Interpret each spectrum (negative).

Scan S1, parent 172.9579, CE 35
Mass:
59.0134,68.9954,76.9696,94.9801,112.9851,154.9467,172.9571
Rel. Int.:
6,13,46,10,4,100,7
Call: Reads as inorganic or metal-containing ion. Eluted at 12.2 min.

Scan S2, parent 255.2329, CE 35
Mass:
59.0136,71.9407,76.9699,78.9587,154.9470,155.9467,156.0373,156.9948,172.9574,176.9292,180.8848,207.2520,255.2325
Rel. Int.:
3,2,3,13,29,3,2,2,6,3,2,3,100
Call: The ion is C16H31O2-. Eluted at 12.2 min.

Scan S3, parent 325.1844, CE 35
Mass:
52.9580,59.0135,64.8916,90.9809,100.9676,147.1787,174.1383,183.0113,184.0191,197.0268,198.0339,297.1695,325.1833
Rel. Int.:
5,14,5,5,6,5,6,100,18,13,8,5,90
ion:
-,C2H3O2-,-,-,-,-,-,C8H7O3S-,C8H8O3S-•,C9H9O3S-,-,-,C18H29O3S- (precursor)
Call: Tentatively 4-dodecan-6-ylbenzenesulfonic acid, CCCCCCC(CCCCC)c1ccc(S(=O)(=O)O)cc1 or a related isomer (C18H30O3S, [M-H]-). Class: Benzene and substituted derivatives. Eluted at 12.2 min.
Structure candidates for C18H30O3S [M-H]-, most likely first: 4-dodecan-3-ylbenzenesulfonic acid, CCCCCCCCCC(CC)c1ccc(S(=O)(=O)O)cc1: 30% | 4-dodecan-2-ylbenzenesulfonic acid, CCCCCCCCCCC(C)c1ccc(S(=O)(=O)O)cc1: 9% | 4-dodecan-6-ylbenzenesulfonic acid, CCCCCCC(CCCCC)c1ccc(S(=O)(=O)O)cc1: 3% | 4-(4,6,8-trimethylnonan-3-yl)benzenesulfonic acid, CCC(c1ccc(S(=O)(=O)O)cc1)C(C)CC(C)CC(C)C: 3% | none of these: 55%

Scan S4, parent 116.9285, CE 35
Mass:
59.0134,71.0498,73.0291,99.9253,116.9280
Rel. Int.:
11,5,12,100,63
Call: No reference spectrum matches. No confident formula. Eluted at 12.2 min.

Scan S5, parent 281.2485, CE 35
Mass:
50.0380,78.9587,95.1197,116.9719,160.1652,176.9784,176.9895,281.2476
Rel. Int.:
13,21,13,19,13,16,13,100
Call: Best ion formula, uncertain: C18H33O2-. Eluted at 12.2 min.

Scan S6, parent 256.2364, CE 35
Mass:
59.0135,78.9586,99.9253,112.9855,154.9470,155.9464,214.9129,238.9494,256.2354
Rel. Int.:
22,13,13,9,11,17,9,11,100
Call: The ion is C16H31O2-. The selected precursor is its M+1 isotope peak. Eluted at 12.2 min.

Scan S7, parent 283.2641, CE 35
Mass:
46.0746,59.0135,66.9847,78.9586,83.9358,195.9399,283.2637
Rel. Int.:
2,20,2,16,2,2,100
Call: The ion is C18H35O2-. Eluted at 12.2 min.

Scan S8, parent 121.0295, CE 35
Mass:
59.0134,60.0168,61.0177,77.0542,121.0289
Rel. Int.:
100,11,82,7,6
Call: C7H5O2-; most likely C7H6O2 as [M-H]-. No structure assigned. Eluted at 12.2 min.

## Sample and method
Organism or sample type: Homo sapiens
MS platform: Thermo Orbitrap Fusion Lumos Tribrid
Sample metadata: treatment: CD19 CAR T cell therapy; method: HILIC negative; clinical group: leukemia, long-term responder to CD19 CAR T therapy; time: day 28 after CAR T infusion; material: bone marrow serum; outcome: Long-term responders
Project: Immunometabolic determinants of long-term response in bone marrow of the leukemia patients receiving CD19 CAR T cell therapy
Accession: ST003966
